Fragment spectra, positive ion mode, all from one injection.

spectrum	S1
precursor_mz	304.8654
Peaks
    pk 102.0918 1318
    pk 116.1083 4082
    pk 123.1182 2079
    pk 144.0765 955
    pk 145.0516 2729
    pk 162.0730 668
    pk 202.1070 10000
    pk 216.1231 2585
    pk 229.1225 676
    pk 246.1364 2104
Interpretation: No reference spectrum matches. Formula: undetermined. Small ions: 102.0918 C5H12NO+. RT 194 s.

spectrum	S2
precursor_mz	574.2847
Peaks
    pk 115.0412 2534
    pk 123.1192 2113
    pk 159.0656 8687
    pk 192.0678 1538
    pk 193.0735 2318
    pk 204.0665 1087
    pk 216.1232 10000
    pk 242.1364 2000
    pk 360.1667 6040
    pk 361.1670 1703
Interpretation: Best ion formula, uncertain: C27H44NO12+. A better scan would help confirm this. RT 224 s.

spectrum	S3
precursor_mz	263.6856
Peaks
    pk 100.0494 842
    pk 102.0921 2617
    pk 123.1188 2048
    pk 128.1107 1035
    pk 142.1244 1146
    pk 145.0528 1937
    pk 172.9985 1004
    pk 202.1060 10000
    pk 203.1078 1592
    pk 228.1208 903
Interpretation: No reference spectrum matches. Formula: undetermined. RT 225 s.

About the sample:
Species: Trachymyrmex septentrionalis
Acquired on: maXis
Material: ants
Method: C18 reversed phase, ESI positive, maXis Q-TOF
Extract: dichloromethane:methanol 2:1
Study: 3D Trachymyrmex septentrionalis fungus garden deconstruction
